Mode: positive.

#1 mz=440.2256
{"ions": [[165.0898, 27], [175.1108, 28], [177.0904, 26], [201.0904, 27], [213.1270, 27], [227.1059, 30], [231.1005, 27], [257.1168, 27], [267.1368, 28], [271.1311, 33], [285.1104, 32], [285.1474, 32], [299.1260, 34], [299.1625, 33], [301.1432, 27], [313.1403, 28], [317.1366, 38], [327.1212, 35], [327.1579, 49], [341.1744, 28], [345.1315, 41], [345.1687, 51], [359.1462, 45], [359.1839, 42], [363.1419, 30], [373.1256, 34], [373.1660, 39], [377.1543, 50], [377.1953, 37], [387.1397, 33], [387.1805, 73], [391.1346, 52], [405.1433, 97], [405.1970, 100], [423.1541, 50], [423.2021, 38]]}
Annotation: Ion C22H34NO8+, likely [M+NH4]+ of C22H30O8; structure open. Retention 397 s.

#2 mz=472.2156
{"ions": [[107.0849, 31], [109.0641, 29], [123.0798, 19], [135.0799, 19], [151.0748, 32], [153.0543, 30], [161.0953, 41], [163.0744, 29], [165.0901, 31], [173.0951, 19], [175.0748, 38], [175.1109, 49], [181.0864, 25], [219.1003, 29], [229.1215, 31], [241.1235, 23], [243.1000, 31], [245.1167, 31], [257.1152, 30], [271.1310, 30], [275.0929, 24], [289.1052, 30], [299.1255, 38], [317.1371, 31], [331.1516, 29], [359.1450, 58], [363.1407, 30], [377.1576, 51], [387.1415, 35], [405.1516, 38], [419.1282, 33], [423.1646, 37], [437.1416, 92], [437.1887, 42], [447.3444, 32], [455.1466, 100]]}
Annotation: Tentative composition C22H34NO10+. Retention 399 s.

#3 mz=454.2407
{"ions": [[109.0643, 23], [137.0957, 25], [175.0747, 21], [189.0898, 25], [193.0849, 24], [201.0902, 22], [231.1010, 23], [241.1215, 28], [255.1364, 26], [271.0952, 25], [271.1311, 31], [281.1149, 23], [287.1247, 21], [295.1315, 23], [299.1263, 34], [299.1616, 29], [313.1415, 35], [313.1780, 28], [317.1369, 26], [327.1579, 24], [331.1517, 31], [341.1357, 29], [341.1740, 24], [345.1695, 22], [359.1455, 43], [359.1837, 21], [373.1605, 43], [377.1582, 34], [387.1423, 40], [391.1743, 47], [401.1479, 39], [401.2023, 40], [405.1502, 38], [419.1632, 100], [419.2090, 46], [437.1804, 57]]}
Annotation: Composition C23H36NO8+; not identified further. Some main peaks are unassigned, so the spectrum may be mixed. Retention 399 s.

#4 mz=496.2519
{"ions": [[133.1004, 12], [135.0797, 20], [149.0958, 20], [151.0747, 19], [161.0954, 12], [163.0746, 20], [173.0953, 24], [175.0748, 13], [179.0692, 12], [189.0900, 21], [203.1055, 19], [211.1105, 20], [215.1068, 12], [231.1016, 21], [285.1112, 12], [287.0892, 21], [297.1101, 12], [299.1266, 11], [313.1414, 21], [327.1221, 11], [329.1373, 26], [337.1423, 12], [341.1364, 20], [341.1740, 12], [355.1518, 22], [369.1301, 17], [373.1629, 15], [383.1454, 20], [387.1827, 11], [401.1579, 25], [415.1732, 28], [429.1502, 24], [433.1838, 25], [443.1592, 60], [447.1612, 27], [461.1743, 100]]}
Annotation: Tentative composition C25H38NO9+. Retention 401 s.

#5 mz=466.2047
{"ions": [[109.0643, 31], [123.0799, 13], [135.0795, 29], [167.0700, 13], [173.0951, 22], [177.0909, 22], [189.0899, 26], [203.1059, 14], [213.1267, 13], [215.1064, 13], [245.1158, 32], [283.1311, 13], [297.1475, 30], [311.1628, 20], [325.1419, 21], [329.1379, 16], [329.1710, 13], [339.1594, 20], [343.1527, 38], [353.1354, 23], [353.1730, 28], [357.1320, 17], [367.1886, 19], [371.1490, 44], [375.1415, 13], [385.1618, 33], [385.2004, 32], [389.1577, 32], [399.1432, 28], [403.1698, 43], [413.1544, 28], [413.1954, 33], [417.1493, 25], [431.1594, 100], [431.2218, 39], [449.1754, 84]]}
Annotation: Ion C23H32NO9+, likely [M+NH4]+ of C23H28O9; structure open. Retention 405 s.
Assigned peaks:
  109.0643 = C7H9O+
  123.0799 = C8H11O+
  135.0795 = C9H11O+
  167.0700 = C9H11O3+
  173.0951 = C12H13O+
  177.0909 = C11H13O2+
  189.0899 = C12H13O2+
  203.1059 = C13H15O2+
  213.1267 = C15H17O+
  215.1064 = C14H15O2+
  245.1158 = C15H17O3+
  283.1311 = C18H19O3+ loss of C5H13NO6
  297.1475 = C19H21O3+ loss of C4H11NO6
  311.1628 = C20H23O3+ loss of C3H9NO6
  325.1419 = C20H21O4+ loss of C3H11NO5
  329.1379 = C19H21O5+ loss of C4H11NO4
  343.1527 = C20H23O5+ loss of C3H9NO4
  353.1730 = C22H25O4+ loss of CH7NO5
  357.1320 = C20H21O6+ loss of C3H11NO3
  375.1415 = C20H23O7+ loss of C3H9NO2
  385.1618 = C22H25O6+ loss of CH7NO3
  389.1577 = C21H25O7+ loss of C2H7NO2
  399.1432 = C22H23O7+ loss of CH9NO2

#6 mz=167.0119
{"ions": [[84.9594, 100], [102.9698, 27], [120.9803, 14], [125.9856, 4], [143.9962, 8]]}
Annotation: Reads as inorganic or metal-containing ion. Retention 406 s.

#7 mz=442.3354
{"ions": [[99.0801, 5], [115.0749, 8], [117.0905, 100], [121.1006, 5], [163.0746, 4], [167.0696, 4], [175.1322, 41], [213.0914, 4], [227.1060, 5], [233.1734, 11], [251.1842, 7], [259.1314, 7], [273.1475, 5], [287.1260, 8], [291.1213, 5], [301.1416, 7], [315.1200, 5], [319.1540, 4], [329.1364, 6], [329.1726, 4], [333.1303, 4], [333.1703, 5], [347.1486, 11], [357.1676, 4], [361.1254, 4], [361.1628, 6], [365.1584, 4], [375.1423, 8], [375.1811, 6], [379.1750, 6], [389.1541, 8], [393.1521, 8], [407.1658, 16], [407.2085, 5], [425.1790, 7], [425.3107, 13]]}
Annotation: [M+NH4]+ of C21H44O8; probably PPG (7), CC(O)COC(C)COC(C)COC(C)COC(C)COC(C)COC(C)CO or a near isomer. Likely class: Organooxygen compounds. This scan alone may not settle the call. Retention 418 s.
Chance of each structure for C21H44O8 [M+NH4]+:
  PPG (7), CC(O)COC(C)COC(C)COC(C)COC(C)COC(C)COC(C)CO: 15%
  not listed: 85%
Assigned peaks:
  99.0801 = C6H11O+
  115.0749 = C6H11O2+
  117.0905 = C6H13O2+
  121.1006 = C9H13+
  163.0746 = C10H11O2+
  167.0696 = C9H11O3+
  175.1322 = C9H19O3+
  233.1734 = C12H25O4+
  251.1842 = C12H27O5+ loss of C9H21NO3

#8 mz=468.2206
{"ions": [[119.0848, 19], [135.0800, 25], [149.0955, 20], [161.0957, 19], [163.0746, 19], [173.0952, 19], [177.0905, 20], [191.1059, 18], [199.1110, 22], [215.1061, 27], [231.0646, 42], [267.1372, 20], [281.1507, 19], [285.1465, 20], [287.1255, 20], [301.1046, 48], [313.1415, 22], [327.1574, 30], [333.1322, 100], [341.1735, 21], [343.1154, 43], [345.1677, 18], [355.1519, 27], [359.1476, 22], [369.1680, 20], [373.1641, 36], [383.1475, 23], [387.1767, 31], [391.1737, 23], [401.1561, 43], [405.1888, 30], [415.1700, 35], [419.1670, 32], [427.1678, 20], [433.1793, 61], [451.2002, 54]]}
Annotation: Tentative composition C23H34NO9+. Retention 421 s.
Assigned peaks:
  119.0848 = C9H11+
  135.0800 = C9H11O+
  149.0955 = C10H13O+
  161.0957 = C11H13O+
  163.0746 = C10H11O2+
  173.0952 = C12H13O+
  177.0905 = C11H13O2+
  191.1059 = C12H15O2+
  199.1110 = C14H15O+
  215.1061 = C14H15O2+
  231.0646 = C13H11O4+
  285.1465 = C18H21O3+ loss of C5H13NO6
  327.1574 = C20H23O4+ loss of C3H11NO5
  333.1322 = C18H21O6+ loss of C5H13NO3
  341.1735 = C21H25O4+ loss of C2H9NO5
  345.1677 = C20H25O5+ loss of C3H9NO4
  355.1519 = C21H23O5+ loss of C2H11NO4
  359.1476 = C20H23O6+ loss of C3H11NO3
  369.1680 = C22H25O5+ loss of CH9NO4
  373.1641 = C21H25O6+ loss of C2H9NO3
  383.1475 = C22H23O6+ loss of CH11NO3
  391.1737 = C21H27O7+ loss of C2H7NO2
  405.1888 = C22H29O7+ loss of CH5NO2
  419.1670 = C22H27O8+ loss of CH7NO

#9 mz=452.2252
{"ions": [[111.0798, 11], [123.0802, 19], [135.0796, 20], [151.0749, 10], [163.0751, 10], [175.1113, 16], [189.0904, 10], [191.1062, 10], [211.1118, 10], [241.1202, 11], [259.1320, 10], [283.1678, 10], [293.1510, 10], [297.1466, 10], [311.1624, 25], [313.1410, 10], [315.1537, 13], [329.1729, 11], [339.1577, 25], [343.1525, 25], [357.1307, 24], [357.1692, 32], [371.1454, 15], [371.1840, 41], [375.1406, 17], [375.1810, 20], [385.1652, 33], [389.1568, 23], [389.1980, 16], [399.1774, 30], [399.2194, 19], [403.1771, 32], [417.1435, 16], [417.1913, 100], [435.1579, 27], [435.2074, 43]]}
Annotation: Ion C23H34NO8+, likely [M+NH4]+ of C23H30O8; structure open. Retention 424 s.

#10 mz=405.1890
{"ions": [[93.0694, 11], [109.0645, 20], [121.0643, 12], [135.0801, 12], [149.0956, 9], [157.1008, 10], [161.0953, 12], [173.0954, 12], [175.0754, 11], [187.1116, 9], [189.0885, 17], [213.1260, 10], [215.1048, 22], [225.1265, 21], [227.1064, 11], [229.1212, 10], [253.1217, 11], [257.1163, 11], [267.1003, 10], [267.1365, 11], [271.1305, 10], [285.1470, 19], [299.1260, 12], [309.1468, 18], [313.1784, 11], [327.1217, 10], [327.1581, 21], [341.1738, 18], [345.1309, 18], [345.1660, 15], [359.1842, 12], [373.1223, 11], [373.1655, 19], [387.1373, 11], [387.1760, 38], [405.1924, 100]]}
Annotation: Losses from the precursor: CH2O2 to 359.1842, CH2O2 + H2O to 341.1738, C6H12O6 to 225.1265. Fragments with one fitting formula: 157.1008 C12H13+, 149.0956 C10H13O+, 135.0801 C9H11O+, 121.0643 C8H9O+, 109.0645 C7H9O+, 93.0694 C7H9+. Retention 427 s.

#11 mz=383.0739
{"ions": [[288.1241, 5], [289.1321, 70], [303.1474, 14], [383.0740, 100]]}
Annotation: Tentative composition C20H20BrN2O+. This scan alone may not settle the call. Retention 430 s.
Assigned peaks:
  289.1321 = C19H17N2O+ loss of CH3Br
  303.1474 = C20H19N2O+ loss of HBr
  383.0740 = C20H20BrN2O+ precursor

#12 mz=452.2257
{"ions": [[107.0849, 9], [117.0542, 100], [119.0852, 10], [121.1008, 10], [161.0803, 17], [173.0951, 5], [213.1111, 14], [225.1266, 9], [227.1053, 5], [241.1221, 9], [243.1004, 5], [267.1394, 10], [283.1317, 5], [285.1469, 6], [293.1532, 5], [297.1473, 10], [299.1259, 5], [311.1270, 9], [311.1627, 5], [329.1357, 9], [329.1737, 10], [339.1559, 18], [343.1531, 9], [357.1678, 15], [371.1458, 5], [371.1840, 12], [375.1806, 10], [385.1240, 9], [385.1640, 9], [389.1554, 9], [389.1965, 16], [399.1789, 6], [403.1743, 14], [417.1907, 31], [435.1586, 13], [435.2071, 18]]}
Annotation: Tentative composition C23H34NO8+. Retention 449 s.
Assigned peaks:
  107.0849 = C8H11+
  117.0542 = C5H9O3+
  119.0852 = C9H11+
  121.1008 = C9H13+
  161.0803 = C7H13O4+
  173.0951 = C12H13O+
  213.1111 = C11H17O4+
  225.1266 = C16H17O+
  227.1053 = C15H15O2+
  241.1221 = C16H17O2+
  243.1004 = C15H15O3+
  285.1469 = C18H21O3+ loss of C5H13NO5
  293.1532 = C20H21O2+ loss of C3H13NO6
  311.1627 = C20H23O3+ loss of C3H11NO5
  329.1737 = C20H25O4+ loss of C3H9NO4
  343.1531 = C20H23O5+ loss of C3H11NO3
  357.1678 = C21H25O5+ loss of C2H9NO3
  371.1840 = C22H27O5+ loss of CH7NO3
  385.1640 = C22H25O6+ loss of CH9NO2
  399.1789 = C23H27O6+ loss of 2 H2O + NH3
  403.1743 = C22H27O7+ loss of CH7NO

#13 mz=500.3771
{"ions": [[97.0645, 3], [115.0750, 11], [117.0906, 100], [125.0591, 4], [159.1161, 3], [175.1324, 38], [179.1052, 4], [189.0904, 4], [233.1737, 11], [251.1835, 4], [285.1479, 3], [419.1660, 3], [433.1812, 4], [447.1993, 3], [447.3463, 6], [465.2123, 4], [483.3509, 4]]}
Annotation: Likely PPG (8), CC(O)COC(C)COC(C)COC(C)COC(C)COC(C)COC(C)COC(C)CO (C24H50O9, [M+NH4]+). Likely class: Organooxygen compounds. Retention 461 s.
Chance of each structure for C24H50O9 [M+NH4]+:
  PPG (8), CC(O)COC(C)COC(C)COC(C)COC(C)COC(C)COC(C)COC(C)CO: 73%
  OCCCOCCCOCCCOCCCOCCCOCCCOCCCOCCCO: 5%
  CC(O)COC(C)COC(C)COC(C)COCC(C)OCC(C)OCC(C)OCC(C)O: 4%
  not listed: 18%
Assigned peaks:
  115.0750 = C6H11O2+
  117.0906 = C6H13O2+
  175.1324 = C9H19O3+
  233.1737 = C12H25O4+
  483.3509 = C24H51O9+ loss of NH3

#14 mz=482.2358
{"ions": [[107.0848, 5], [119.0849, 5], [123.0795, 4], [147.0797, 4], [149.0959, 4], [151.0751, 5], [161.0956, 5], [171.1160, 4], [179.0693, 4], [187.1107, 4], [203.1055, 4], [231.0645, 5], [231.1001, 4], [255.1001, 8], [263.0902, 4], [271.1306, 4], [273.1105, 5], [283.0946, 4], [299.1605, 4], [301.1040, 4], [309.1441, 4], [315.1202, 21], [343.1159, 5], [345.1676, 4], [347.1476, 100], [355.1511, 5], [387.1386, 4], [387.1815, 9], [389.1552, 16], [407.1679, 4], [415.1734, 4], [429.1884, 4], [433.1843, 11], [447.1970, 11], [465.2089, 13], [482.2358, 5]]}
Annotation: Tentative composition C24H36NO9+. The call may need more than this one scan. Retention 478 s.
Assigned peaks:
  107.0848 = C8H11+
  119.0849 = C9H11+
  123.0795 = C8H11O+
  149.0959 = C10H13O+
  151.0751 = C9H11O2+
  161.0956 = C11H13O+
  179.0693 = C10H11O3+
  203.1055 = C13H15O2+
  231.0645 = C13H11O4+
  231.1001 = C14H15O3+
  255.1001 = C16H15O3+
  273.1105 = C16H17O4+
  347.1476 = C19H23O6+ loss of C5H13NO3
  433.1843 = C23H29O8+ loss of CH7NO
  465.2089 = C24H33O9+ loss of NH3
  482.2358 = C24H36NO9+ precursor

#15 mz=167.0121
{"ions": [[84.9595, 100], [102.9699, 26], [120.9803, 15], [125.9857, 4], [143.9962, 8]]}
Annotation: Reads as inorganic or metal-containing ion. Retention 486 s.

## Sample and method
Source given for the study: environmental samples
Mass spectrometer: Q Exactive
Setting: Amazon rain-forest soil
Extract: solid phase extraction (PPL), methanol
Material: soil dissolved organic matter
Method: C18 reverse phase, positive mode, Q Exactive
Title: Soil DOM
Keywords: DOM, Dissolved Organic Matter, Environmnetal Metabolomics, Soil
MassIVE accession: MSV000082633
